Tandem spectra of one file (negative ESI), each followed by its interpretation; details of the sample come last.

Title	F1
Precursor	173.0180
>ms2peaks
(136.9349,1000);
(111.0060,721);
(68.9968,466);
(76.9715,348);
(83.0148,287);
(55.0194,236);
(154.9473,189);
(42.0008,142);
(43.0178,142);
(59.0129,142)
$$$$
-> Fragments with one fitting formula: 59.0129 C2H3O2-, 43.0178 C2H3O-. Eluted at 125 s.

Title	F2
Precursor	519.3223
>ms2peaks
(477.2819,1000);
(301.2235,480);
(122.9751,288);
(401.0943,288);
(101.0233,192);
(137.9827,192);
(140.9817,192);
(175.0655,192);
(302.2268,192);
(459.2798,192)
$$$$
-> Losses from the precursor: C3H6 to 477.2819. Eluted at 116 s.

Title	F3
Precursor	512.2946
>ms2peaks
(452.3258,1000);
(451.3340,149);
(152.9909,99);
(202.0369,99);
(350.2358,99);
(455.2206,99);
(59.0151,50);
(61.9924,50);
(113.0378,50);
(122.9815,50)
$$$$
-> Formula candidates: C23H47NO9P- (75% of fragment height). Eluted at 119 s.

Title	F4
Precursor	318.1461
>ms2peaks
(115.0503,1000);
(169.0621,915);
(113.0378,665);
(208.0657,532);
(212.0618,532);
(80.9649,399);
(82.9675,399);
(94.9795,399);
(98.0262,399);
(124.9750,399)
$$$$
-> Fragments with one fitting formula: 98.0262 C4H4NO2-. Eluted at 119 s.

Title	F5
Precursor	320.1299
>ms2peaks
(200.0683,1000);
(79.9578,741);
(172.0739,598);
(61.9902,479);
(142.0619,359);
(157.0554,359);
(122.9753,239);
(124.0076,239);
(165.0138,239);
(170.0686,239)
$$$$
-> Fragments with one fitting formula: 142.0619 C5H8N3O2-. Eluted at 124 s.

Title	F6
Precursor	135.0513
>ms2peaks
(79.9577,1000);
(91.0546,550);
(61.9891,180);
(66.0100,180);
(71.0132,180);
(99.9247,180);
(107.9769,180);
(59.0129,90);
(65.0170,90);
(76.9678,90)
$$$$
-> Fragments with one fitting formula: 59.0129 C2H3O2-. Eluted at 125 s.

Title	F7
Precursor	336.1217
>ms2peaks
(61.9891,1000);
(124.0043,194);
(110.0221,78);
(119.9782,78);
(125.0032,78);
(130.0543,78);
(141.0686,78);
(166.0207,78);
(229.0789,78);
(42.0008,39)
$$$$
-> Formula candidates: C12H22N3O6S- (86% of fragment height). Eluted at 125 s.

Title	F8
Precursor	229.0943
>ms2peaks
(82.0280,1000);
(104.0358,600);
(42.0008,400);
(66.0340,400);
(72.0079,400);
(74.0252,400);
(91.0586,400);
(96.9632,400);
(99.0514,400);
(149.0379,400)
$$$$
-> Fragments with one fitting formula: 104.0358 C3H6NO3-, 74.0252 C2H4NO2-. Commonly read as 74.0252 (glycinate), though other structures fit. Eluted at 125 s.

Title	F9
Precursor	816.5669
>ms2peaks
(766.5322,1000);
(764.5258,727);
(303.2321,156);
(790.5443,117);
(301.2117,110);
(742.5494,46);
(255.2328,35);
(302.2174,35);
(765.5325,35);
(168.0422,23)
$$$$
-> Ion formula probably C44H81NO10P-. The selected precursor is its M+2 isotope peak. Eluted at 120 s.

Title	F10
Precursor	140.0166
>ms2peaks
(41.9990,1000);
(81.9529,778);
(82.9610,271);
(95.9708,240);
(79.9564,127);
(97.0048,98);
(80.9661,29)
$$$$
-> Reads as inorganic or metal-containing ion. Eluted at 122 s.

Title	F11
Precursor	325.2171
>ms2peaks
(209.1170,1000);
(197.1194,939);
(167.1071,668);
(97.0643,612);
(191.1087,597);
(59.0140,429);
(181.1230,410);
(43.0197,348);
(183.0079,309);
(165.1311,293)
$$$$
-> Ion formula probably C22H29O2-. Eluted at 121 s.

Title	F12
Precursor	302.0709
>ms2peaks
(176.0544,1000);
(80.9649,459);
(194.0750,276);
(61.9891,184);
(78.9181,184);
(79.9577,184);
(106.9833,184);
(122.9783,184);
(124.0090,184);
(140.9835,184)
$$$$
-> No confident match or formula. Eluted at 126 s.

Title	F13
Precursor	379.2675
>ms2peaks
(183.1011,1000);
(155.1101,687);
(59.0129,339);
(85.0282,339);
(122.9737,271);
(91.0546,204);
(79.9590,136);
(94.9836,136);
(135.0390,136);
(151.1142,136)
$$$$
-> Fragments with one fitting formula: 155.1101 C9H15O2-, 59.0129 C2H3O2-. Eluted at 124 s.

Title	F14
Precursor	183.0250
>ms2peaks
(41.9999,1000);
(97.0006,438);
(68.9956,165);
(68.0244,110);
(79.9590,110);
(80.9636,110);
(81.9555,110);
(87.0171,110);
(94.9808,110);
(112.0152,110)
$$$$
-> Unknown. Eluted at 122 s.

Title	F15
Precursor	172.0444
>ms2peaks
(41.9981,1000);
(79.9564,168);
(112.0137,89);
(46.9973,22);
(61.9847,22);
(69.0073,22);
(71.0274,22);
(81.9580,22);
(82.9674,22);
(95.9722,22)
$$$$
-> Formula candidates: C7H10NO2S- (34% of fragment height). Eluted at 122 s.

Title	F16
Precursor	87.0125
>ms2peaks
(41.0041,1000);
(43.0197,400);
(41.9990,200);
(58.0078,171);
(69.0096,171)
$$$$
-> No confident match or formula. Eluted at 121 s.

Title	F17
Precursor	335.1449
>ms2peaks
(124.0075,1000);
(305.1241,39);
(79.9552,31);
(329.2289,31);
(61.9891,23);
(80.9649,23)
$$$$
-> Formula candidates: C14H27N2O3S2- (69% of fragment height); C17H23N2O3S- (71% of fragment height). Eluted at 121 s.

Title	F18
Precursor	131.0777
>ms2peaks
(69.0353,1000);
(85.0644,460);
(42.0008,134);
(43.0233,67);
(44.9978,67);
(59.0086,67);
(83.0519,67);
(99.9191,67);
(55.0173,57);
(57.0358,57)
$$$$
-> Unknown. Eluted at 122 s.

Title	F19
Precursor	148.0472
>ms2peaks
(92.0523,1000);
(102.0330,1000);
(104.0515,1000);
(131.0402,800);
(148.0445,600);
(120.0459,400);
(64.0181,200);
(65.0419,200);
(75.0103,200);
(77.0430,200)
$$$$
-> No annotation. Eluted at 123 s.

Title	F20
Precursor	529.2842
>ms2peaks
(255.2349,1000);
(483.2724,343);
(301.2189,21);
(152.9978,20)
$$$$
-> Formula candidates: C36H37N2O2- (93% of fragment height). Eluted at 126 s.

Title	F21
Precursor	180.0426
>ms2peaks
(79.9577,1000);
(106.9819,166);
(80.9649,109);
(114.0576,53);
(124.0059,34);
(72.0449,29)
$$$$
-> Formula candidates: C4H10N3O3S- (78% of fragment height). Eluted at 119 s.

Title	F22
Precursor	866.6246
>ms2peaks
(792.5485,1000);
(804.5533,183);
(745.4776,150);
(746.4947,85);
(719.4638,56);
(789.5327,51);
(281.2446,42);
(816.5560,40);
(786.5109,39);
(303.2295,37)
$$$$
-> Ion formula probably C49H89NO9P-. Eluted at 119 s.

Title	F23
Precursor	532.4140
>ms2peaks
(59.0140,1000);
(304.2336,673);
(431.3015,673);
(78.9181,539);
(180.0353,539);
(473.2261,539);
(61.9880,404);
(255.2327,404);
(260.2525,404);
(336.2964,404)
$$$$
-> Fragments with one fitting formula: 59.0140 C2H3O2-. Eluted at 125 s.

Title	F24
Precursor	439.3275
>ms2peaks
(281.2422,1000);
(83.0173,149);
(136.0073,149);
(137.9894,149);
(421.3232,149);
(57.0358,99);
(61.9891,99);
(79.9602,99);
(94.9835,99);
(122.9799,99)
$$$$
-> Losses from the precursor: H2O to 421.3232. Fragments with one fitting formula: 57.0358 C3H5O-. Eluted at 118 s.

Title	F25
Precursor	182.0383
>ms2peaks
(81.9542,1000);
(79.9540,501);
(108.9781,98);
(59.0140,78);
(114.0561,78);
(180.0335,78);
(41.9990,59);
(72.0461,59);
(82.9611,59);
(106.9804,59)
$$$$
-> No annotation. Eluted at 119 s.

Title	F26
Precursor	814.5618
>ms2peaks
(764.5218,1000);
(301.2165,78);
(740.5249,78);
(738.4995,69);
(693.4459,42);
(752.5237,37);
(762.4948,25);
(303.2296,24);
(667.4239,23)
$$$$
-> Likely formula C42H78NO8P ([M+CH3COO]-, ion C44H81NO10P-). Eluted at 121 s.
Assigned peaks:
  764.5218 C43H75NO8P- loss of CH6O2
  740.5249 C41H75NO8P- loss of C3H6O2

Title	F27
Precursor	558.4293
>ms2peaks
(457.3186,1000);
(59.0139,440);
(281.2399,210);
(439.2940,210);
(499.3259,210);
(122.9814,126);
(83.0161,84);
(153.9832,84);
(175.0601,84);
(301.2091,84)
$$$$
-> Fragments with one fitting formula: 83.0161 C4H3O2-, 59.0139 C2H3O2-. Formula candidates: C38H56NO2- (45% of fragment height). Eluted at 118 s.

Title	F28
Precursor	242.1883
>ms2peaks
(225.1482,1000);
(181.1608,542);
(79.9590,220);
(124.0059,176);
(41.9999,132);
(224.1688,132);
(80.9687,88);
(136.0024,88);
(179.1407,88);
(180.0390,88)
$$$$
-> Formula candidates: C12H24N3O2- (32% of fragment height). Eluted at 125 s.

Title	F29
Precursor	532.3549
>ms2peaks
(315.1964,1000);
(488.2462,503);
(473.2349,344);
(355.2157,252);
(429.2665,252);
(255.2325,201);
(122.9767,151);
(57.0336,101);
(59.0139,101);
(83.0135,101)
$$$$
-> Fragments with one fitting formula: 59.0139 C2H3O2-, 57.0336 C3H5O-. Eluted at 117 s.

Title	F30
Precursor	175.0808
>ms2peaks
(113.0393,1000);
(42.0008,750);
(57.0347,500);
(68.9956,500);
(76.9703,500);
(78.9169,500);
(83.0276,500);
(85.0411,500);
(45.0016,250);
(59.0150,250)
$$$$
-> Fragments with one fitting formula: 59.0150 C2H3O2-, 57.0347 C3H5O-. Eluted at 118 s.

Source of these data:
Organism or sample type: Haliotis discus hannai
MS platform: ABI Sciex 5600 TripleTOF
Preparation in this study: Hepatopancreas of three pooled abalones ground in liquid nitrogen, extracted with methanol:acetonitrile:water 2:2:1, dried and reconstituted; HILIC UHPLC (BEH Amide) on TripleTOF 6600, positive and negative mode.
Sample metadata: acclimation: 30 °C for 62 days; method: negative ion mode, HILIC; treatment: 31 °C acute heat for 3 hours; material: hepatopancreas; chromatography: HILIC; Acquity UPLC BEH Amide (100 x 2.1mm, 1.7µm)
Study: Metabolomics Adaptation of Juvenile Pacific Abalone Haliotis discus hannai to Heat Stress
